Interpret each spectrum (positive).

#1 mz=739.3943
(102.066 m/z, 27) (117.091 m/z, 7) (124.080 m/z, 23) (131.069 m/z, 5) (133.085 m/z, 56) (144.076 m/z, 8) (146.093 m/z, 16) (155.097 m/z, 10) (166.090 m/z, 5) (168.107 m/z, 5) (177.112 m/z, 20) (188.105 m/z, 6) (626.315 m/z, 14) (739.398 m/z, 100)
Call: Ion formula probably C38H55N6O9+. This ion alone may not settle the call. It comes off at 484 s.
Annotated peaks: 739.398 precursor; 188.105 C12H14NO+; 144.076 C5H10N3O2+; 131.069 C6H11O3+; 117.091 C6H13O2+; 102.066 C3H8N3O+

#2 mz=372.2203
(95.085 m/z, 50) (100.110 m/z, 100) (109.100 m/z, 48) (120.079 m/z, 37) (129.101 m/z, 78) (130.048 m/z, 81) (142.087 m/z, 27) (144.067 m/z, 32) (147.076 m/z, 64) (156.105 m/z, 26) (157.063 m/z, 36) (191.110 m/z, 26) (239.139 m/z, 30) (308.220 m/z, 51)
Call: Small ions: 100.110 C6H14N+. It comes off at 507 s.

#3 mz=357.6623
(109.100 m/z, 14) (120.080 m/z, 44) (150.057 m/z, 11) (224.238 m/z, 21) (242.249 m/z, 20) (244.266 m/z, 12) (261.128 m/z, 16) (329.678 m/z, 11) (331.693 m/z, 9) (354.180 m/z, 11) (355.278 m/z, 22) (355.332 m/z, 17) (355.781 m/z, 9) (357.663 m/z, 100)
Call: No confident match or formula. It comes off at 549 s.

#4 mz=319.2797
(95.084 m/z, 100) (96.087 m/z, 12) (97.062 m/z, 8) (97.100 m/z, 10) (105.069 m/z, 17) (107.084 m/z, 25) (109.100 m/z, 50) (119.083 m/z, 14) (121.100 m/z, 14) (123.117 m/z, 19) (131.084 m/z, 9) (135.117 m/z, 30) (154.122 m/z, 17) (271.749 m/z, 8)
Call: Small ions: 97.100 C7H13+. It comes off at 529 s.

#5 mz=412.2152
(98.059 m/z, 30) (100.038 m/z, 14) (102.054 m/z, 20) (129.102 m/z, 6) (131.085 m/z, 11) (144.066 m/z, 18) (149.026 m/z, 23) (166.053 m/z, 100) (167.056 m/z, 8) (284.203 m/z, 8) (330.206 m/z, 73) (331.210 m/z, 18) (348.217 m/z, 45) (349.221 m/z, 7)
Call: Ranked ion formulas (unconfirmed): C21H34NO5S+ (94% of fragment height). Small ions: 102.054 C4H8NO2+. It comes off at 480 s.

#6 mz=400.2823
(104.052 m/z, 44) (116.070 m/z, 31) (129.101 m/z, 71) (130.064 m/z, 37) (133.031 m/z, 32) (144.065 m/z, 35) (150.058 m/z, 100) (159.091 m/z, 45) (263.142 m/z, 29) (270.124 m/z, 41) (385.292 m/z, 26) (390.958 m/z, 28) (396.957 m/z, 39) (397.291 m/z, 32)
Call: Ion formula probably C20H38N3O5+. This scan alone may not settle the call. Some main peaks are unassigned, so the spectrum may be mixed. It comes off at 419 s.

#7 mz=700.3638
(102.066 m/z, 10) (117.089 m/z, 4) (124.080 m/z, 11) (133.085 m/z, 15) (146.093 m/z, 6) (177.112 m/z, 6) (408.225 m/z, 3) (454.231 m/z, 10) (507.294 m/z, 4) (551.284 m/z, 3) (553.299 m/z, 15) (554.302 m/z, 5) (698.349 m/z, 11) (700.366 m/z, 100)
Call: Ranked ion formulas (unconfirmed): C42H49F3N3O3+ (100% of fragment height). Top candidate: [M+H]+ of C42H48F3N3O3. Under C42H49F3N3O3+: peaks explained: 117.089 C6H13O2+, 102.066 C3H8N3O+. It comes off at 562 s.

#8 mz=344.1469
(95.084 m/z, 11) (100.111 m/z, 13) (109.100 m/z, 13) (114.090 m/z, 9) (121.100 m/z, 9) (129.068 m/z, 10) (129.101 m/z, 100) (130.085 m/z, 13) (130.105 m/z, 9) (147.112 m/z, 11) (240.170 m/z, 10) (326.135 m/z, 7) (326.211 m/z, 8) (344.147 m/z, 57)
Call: Small ions: 100.111 C6H14N+. It comes off at 429 s.

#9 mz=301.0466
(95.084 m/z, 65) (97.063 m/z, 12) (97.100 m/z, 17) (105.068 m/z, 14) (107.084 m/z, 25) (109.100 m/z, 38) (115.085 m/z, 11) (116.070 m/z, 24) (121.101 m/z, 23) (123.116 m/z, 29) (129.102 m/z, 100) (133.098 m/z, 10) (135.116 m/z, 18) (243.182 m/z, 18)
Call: Ranked ion formulas (unconfirmed): C13H15Cl2N2O2+ (85% of fragment height). Small ions: 116.070 C5H10NO2+, 115.085 C5H11N2O+, 97.100 C7H13+. It comes off at 464 s.

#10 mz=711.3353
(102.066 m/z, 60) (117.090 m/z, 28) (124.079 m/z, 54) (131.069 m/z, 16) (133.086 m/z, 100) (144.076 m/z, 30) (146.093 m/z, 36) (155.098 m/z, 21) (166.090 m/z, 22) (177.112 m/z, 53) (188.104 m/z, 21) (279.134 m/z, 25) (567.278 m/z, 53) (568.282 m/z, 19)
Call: No annotation. It comes off at 496 s.

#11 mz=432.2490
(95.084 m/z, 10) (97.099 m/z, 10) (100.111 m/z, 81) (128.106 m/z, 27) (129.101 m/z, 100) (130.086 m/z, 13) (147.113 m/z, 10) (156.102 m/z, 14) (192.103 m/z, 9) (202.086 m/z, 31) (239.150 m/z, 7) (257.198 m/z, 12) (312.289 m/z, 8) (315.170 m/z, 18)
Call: Ranked ion formulas (unconfirmed): C20H38N3O5S+ (100% of fragment height). Small ions: 100.111 C6H14N+, 97.099 C7H13+. It comes off at 424 s.

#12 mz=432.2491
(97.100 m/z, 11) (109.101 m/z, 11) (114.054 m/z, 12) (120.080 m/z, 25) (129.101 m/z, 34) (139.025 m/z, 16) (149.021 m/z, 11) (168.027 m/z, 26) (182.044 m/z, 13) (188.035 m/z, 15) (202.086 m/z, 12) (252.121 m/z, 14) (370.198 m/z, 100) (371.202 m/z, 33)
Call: Small ions: 97.100 C7H13+. It comes off at 478 s.

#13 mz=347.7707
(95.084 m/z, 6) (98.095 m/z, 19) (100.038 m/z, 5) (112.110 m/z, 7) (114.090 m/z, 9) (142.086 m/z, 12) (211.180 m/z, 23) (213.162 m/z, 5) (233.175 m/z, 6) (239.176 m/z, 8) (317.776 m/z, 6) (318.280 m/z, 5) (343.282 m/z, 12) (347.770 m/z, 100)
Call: Small ions: 112.110 C7H14N+, 98.095 C6H12N+. It comes off at 511 s.

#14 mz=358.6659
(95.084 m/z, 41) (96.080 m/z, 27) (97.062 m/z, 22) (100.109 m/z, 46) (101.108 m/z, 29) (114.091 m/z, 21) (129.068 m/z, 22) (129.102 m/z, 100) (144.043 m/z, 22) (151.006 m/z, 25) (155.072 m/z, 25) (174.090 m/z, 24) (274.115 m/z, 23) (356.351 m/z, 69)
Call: Small ions: 101.108 C5H13N2+. It comes off at 495 s.

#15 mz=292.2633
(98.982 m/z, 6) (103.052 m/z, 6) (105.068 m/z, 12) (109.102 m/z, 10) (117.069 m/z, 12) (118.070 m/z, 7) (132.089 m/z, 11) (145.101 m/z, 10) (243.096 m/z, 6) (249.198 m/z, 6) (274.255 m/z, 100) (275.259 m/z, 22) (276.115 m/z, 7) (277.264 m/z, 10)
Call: Ion formula probably C19H34NO+. This scan alone may not settle the call. It comes off at 544 s.

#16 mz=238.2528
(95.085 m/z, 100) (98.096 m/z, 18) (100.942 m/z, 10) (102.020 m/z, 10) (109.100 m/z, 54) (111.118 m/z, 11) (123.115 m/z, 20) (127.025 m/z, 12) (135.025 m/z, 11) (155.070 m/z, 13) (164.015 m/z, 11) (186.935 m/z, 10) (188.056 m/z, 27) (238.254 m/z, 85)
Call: Ion formula probably C16H32N+. It comes off at 539 s.
Annotated peaks: 238.254 precursor; 123.115 C9H15+; 109.100 C8H13+; 98.096 C6H12N+; 95.085 C7H11+

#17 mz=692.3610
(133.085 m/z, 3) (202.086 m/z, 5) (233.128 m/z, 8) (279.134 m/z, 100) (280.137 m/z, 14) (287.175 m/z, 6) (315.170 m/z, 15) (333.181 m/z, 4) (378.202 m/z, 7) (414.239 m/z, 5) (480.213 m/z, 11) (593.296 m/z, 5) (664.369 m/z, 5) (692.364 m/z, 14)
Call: Ranked ion formulas (unconfirmed): C36H54NO12+ (97% of fragment height). It comes off at 493 s.

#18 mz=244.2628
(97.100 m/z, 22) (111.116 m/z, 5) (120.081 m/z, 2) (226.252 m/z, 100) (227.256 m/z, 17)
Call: Tentatively the lipid SPB 15:0;O (C15H33NO, [M+H]+). It comes off at 547 s.
Annotated peaks: 226.252 C15H32N+; 111.116 C8H15+; 97.100 C7H13+

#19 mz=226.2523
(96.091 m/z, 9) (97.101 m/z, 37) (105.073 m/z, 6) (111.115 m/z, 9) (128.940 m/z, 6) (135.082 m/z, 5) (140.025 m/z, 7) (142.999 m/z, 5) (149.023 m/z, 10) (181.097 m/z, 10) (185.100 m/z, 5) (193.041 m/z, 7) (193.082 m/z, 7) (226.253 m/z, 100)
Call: Ion formula C15H32N+; adduct and structure open. This ion alone may not settle the call. It comes off at 547 s.

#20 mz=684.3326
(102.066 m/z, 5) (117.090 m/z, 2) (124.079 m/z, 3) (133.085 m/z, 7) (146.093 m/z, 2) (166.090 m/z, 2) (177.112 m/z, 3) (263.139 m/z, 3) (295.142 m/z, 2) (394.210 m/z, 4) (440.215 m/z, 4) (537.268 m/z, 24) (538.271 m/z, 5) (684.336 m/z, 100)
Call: Ion formula probably C36H47N5NaO7+. It comes off at 521 s.
Annotated peaks: 684.336 precursor; 117.090 C6H13O2+; 102.066 C3H8N3O+

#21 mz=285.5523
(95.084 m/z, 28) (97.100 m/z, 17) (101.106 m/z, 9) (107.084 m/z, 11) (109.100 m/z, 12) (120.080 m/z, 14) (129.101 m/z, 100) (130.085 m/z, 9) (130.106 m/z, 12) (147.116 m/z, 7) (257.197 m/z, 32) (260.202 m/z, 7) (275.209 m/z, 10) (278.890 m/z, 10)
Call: Not annotated. It comes off at 415 s.

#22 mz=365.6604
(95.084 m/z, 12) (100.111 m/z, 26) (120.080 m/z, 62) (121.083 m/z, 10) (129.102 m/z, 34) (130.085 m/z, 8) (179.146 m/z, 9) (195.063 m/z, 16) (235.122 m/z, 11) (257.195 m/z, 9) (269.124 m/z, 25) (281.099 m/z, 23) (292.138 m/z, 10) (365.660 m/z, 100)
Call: Small ions: 100.111 C6H14N+. It comes off at 495 s.

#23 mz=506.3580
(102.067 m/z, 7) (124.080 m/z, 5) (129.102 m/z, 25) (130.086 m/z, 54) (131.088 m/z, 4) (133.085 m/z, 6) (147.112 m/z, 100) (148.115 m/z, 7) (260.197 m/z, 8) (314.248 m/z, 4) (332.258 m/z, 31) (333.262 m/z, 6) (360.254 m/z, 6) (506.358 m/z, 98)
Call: Ion C28H48N3O5+, likely [M+H]+ of C28H47N3O5; structure open. This scan alone may not settle the call. It comes off at 477 s.
Annotated peaks: 506.358 precursor; 332.258 C21H34NO2+; 147.112 C6H15N2O2+; 130.086 C6H12NO2+; 129.102 C6H13N2O+; 102.067 C3H8N3O+

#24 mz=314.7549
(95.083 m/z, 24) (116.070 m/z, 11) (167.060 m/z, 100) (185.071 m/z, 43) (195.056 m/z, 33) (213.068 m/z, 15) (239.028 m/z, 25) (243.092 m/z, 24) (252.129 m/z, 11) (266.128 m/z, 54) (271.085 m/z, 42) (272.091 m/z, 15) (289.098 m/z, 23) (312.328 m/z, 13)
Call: Unknown. It comes off at 514 s.

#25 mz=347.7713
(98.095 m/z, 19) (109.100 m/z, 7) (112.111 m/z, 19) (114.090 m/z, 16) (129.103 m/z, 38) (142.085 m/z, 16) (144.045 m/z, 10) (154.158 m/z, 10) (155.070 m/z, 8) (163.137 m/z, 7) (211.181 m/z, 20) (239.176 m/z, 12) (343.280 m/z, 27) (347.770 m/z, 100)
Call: Small ions: 112.111 C7H14N+, 98.095 C6H12N+. It comes off at 468 s.

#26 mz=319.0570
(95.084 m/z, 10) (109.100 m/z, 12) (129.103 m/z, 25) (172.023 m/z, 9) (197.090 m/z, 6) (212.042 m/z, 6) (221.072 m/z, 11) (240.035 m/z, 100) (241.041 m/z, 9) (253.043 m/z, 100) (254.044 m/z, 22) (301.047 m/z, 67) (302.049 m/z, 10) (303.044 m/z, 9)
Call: Ranked ion formulas (unconfirmed): C11H15N2O7S+ (89% of fragment height); C9H16N2NaO7S+ (93% of fragment height). Mass differences fit H2O to 301.047. It comes off at 464 s.

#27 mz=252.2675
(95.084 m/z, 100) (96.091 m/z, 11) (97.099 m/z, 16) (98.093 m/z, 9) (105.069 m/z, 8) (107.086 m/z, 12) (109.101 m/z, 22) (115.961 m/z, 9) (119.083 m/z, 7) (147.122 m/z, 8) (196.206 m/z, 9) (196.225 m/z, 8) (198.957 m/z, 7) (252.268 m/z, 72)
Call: Ion formula probably C17H34N+. It comes off at 566 s.
Annotated peaks: 252.268 precursor; 196.206 C13H26N+; 109.101 C8H13+; 107.086 C8H11+; 97.099 C7H13+; 95.084 C7H11+

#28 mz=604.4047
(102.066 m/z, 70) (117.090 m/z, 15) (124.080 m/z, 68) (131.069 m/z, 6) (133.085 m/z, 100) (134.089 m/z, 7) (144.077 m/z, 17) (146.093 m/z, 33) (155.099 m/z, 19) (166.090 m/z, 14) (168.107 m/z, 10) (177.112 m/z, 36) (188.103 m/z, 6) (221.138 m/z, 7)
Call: Ion formula C32H54N5O6+; adduct and structure open. This scan alone may not settle the call. It comes off at 481 s.
Annotated peaks: 144.077 C5H10N3O2+; 131.069 C6H11O3+; 117.090 C6H13O2+; 102.066 C3H8N3O+

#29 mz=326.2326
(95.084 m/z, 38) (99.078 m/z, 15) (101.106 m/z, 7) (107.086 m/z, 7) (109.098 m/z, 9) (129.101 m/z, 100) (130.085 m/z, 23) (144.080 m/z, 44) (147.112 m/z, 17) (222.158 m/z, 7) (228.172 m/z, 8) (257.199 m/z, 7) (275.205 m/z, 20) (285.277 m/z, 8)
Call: Small ions: 107.086 C8H11+, 101.106 C5H13N2+. It comes off at 508 s.

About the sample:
Organism or sample type: Photorhabdus or Xenorhabdus
Mass spectrometer: impact
Preparation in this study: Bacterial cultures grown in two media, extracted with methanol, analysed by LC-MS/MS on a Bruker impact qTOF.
Extract: methanol
Method: Bruker impact qTOF LC-MS/MS
Material: bacterial culture extract
Project: PhotoXeno Thai screen
